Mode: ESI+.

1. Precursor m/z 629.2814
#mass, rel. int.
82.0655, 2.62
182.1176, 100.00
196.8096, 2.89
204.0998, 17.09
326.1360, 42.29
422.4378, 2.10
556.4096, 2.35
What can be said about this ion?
[2M+Na]+ of C17H21NO4, probably Cocaine, COC(=O)C1C(OC(=O)c2ccccc2)CC2CCC1N2C. Another ion of the same compound would help confirm this. (p = 0.74). Retention time: 301 s.
Peak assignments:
  182.1176 = C10H16NO2+ (*C1CC2CCC(C1C(=O)OC)N2C)
  204.0998 = C10H15NNaO2+
  326.1360 = C17H21NNaO4+

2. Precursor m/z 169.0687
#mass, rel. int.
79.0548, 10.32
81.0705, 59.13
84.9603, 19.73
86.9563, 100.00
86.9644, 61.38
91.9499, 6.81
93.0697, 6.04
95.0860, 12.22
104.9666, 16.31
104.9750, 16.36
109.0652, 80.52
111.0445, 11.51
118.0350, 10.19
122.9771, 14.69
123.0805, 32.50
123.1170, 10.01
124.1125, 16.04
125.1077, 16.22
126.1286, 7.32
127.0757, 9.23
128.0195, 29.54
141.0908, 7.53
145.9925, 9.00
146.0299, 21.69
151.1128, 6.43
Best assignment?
Small ions: 123.0805 C8H11O+, 109.0652 C7H9O+, 95.0860 C7H11+, 93.0697 C7H9+, 81.0705 C6H9+, 79.0548 C6H7+. Retention time: 301 s.

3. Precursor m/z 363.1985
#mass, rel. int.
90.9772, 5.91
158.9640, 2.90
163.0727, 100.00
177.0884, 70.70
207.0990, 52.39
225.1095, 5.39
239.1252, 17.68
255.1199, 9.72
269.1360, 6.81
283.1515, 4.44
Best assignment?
Tentatively COCN(CO)c1nc(N(CO)COC)nc(N(COC)COC)n1 or a related isomer (C13H26N6O6, [M+H]+). (p = 0.52). Retention time: 296 s.
Ranked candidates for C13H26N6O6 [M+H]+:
  COCN(CO)c1nc(N(CO)COC)nc(N(COC)COC)n1: 28%
  COCN(COC)c1nc(N(CO)CO)nc(N(COC)COC)n1: 23%
  something else: 49%
Peak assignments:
  207.0990 = C7H15N2O5+ (C6H12N4O lost)
  225.1095 = C7H17N2O6+ (C6H10N4 lost)
  239.1252 = C8H19N2O6+ (C5H8N4 lost)
  269.1360 = C10H17N6O3+ (C3H10O3 lost)
  283.1515 = C11H19N6O3+ (C2H8O3 lost)

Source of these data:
Instrument: Q Exactive
Preparation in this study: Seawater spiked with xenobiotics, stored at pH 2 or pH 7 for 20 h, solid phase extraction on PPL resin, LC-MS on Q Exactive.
Run details: material: 25 xenobiotic standards; run type: standard
Title: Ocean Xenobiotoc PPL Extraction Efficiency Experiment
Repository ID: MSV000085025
